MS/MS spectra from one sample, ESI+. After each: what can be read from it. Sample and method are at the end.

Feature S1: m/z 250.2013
strong (>30%): 57.034 [C3H5O+] 59.050 [C3H7O+] 176.876
medium (5-30%): 99.081 [C6H11O+] 115.076 [C6H11O2+] 112.896 157.123 [C9H17O2+ (C3H11NO2 lost)] 213.992 94.930 57.935 63.019 80.879
What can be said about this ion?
Best ion formula, uncertain: C12H28NO4+. Elutes at 11.4 min. CE 35.
Candidates for C12H24O4 [M+NH4]+, with the chance of each: C=CCOCC(C)OCC(C)OCC(C)O: 0.31 | 2-[2-(2-prop-2-enoxypropoxy)propoxy]propan-1-ol, C=CCOC(C)COC(C)COC(C)CO: 0.05 | something else: 0.64

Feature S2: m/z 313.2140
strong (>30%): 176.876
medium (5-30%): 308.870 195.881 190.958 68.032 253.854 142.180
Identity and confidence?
Composition C16H34KO3+; not identified further. Another ion of the same compound would help confirm this. Some main peaks are unassigned, so the spectrum may be mixed. Elutes at 11.4 min. CE 35.

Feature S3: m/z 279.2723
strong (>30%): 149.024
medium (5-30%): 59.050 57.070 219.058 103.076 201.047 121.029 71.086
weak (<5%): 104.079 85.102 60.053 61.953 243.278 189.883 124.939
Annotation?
Composition C15H36NO3+; not identified further. What was isolated is the M+1 isotope of that ion. The spectrum may be mixed. Elutes at 11.4 min. CE 35.

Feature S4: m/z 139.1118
strong (>30%): 69.034 [C4H5O+ (C5H10 lost)] 139.112 [C9H15O+ (precursor)]
medium (5-30%): 57.070 [C4H9+ (C5H6O lost)] 94.930 97.929 83.050 [C5H7O+ (C4H8 lost)] 100.873
What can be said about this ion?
Ion C9H15O+, likely [M+H]+ of C9H14O; structure open. Elutes at 11.4 min. CE 35.
Candidates for C9H14O [M+H]+, with the chance of each: Isophorone, CC1=CC(=O)CC(C)(C)C1: 0.35 | 2-pentylfuran, CCCCCc1ccco1: 0.06 | Nona-2,5-dien-4-one, CC=CC(=O)C=CCCC: 0.03 | something else: 0.56

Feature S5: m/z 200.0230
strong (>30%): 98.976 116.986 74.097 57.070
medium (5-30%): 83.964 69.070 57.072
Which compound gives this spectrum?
Likely inorganic or metal-containing ion. Elutes at 11.4 min. CE 35.

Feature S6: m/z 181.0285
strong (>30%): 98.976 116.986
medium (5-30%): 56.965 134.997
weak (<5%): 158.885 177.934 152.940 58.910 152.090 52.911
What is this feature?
Likely inorganic or metal-containing ion. Elutes at 11.4 min. CE 35.

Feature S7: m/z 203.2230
strong (>30%): 112.113 129.139 [C7H17N2+ (piece *CCCCNCCCN)] 84.081 [C5H10N+]
medium (5-30%): 58.065 [C3H8N+] 173.126
What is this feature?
[M+H]+ of C10H26N4: Spermine, NCCCNCCCCNCCCN. Class: Organonitrogen compounds. Elutes at 11.4 min. CE 35.
Candidates for C10H26N4 [M+H]+, with the chance of each: Spermine, NCCCNCCCCNCCCN: 0.92 | something else: 0.08

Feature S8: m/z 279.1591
strong (>30%): 149.024 [C8H5O3+] 59.050 [C3H7O+]
medium (5-30%): 103.076 [C5H11O2+] 57.070 [C4H9+] 71.086 [C5H11+] 219.058 85.101 [C6H13+] 201.047 104.079 121.087 [C5H13O3+]
weak (<5%): 121.029 [C7H5O2+] 60.053 58.073 187.082 108.847 164.810 269.235 265.770 50.079
Annotation?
Ion C16H23O4+, likely [M+H]+ of C16H22O4; structure open. Class: Benzene and substituted derivatives. The spectrum may be mixed. Elutes at 11.3 min. CE 35.
Candidates for C16H22O4 [M+H]+, with the chance of each: Octyl hydrogen phthalate, CCCCCCCCOC(=O)c1ccccc1C(=O)O: 0.21 | Diisobutyl phthalate, CC(C)COC(=O)c1ccccc1C(=O)OCC(C)C: 0.08 | Dibutyl phthalate, CCCCOC(=O)c1ccccc1C(=O)OCCCC: 0.06 | something else: 0.65

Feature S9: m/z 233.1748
strong (>30%): 57.034 [C3H5O+] 59.049 [C3H7O+]
medium (5-30%): 176.876 89.976 61.927 162.149 100.074 185.108 211.029
Best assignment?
Composition C12H25O4+; not identified further. This scan alone may not settle the call. Elutes at 11.4 min. CE 35.

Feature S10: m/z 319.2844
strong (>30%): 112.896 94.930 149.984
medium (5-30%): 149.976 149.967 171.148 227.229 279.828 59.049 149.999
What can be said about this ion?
Best ion formula, uncertain: C18H39O4+. Another ion of the same compound would help confirm this. Some main peaks are unassigned, so the spectrum may be mixed. Elutes at 11.3 min. CE 35.

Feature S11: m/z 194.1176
strong (>30%): 135.045 [C8H7O2+ (C3H9N lost)] 194.119 [C11H16NO2+ (precursor)] 107.049 [C7H7O+ (C4H9NO lost)] 59.049 [C3H7O+]
medium (5-30%): 58.065 [C3H8N+] 149.979 150.010 149.994 115.131 59.051 150.003 149.971 126.859
Identity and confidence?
Composition C11H16NO2+; not identified further. This scan alone may not settle the call. Elutes at 11.4 min. CE 35.
Candidates for C11H16NO2 [M]+, with the chance of each: (4-carboxyphenyl)methyl-trimethylazanium, C[N+](C)(C)Cc1ccc(C(=O)O)cc1: 0.27 | something else: 0.73

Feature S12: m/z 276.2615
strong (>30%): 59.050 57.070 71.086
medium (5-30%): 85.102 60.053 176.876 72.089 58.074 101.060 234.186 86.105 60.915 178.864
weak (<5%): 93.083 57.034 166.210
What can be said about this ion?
Ion C16H35O3+, likely [M+H]+ of C16H34O3; structure open. What was isolated is the M+1 isotope of that ion. Elutes at 11.4 min. CE 35.

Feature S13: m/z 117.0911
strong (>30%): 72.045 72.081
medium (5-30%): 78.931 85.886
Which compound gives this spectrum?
Ion C6H13O2+, likely [M+H]+ of C6H12O2; structure open. Some main peaks are unassigned, so the spectrum may be mixed. Elutes at 11.4 min. CE 35.

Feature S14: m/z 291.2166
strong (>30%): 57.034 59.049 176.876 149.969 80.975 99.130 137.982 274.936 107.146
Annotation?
Best ion formula, uncertain: C15H31O5+. Some main peaks are unassigned, so the spectrum may be mixed. Elutes at 11.4 min. CE 35.

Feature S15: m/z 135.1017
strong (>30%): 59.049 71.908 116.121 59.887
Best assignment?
Ion C6H15O3+, likely [M+H]+ of C6H14O3; structure open. Some main peaks are unassigned, so the spectrum may be mixed. Elutes at 11.3 min. CE 35.

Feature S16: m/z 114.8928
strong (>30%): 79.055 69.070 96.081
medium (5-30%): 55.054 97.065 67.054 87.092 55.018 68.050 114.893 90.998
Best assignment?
No annotation. The spectrum may be mixed. Elutes at 11.4 min. CE 35.

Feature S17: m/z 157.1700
strong (>30%): 58.066 [C3H8N+ (C6H13N lost)] 140.144 [C9H18N+ (NH3 lost)] 157.170 [C9H21N2+ (precursor)]
medium (5-30%): 147.892
Annotation?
Ion C9H21N2+, likely [M+H]+ of C9H20N2; structure open. Elutes at 11.4 min. CE 35.
Candidates for C9H20N2 [M+H]+, with the chance of each: 4-Amino-2,2,6,6-tetramethylpyridine, CC1(C)CC(N)CC(C)(C)N1: 0.29 | N'-(2-cyclobutylethyl)propane-1,3-diamine, NCCCNCCC1CCC1: 0.03 | something else: 0.68

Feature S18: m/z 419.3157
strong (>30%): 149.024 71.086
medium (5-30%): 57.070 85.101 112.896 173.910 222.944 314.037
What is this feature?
Ranked ion formulas (unconfirmed): C26H43O4+ (70% of fragment height). Under C26H43O4+: main product ions: 149.024 C8H5O3+, 85.101 C6H13+, 71.086 C5H11+, 57.070 C4H9+. Elutes at 11.4 min. CE 35.

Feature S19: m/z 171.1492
strong (>30%): 72.045 [C3H6NO+ (C6H13N lost)] 89.071 [C3H9N2O+ (C6H10 lost)] 171.150 [C9H19N2O+ (precursor)] 55.054 [C4H7+] 94.930 83.086 [C6H11+ (C3H8N2O lost)]
medium (5-30%): 112.896 153.824 75.054
Best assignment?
[M+H]+ of C9H18N2O; best candidate, uncertain: 3-Cyclohexyl-1,1-dimethylurea, CN(C)C(=O)NC1CCCCC1. Elutes at 11.3 min. CE 35.
Candidates for C9H18N2O [M+H]+, with the chance of each: 3-Cyclohexyl-1,1-dimethylurea, CN(C)C(=O)NC1CCCCC1: 0.60 | N,N,4,4,6-pentamethyl-5,6-dihydro-1,3-oxazin-2-amine, CC1CC(C)(C)N=C(N(C)C)O1: 0.05 | something else: 0.35

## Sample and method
Organism or sample type: Vibrio cholerae
Instrument: Thermo Fusion Orbitrap
Method: hilic pos
Material: bacterial cells
Strain: N16961 background
Sample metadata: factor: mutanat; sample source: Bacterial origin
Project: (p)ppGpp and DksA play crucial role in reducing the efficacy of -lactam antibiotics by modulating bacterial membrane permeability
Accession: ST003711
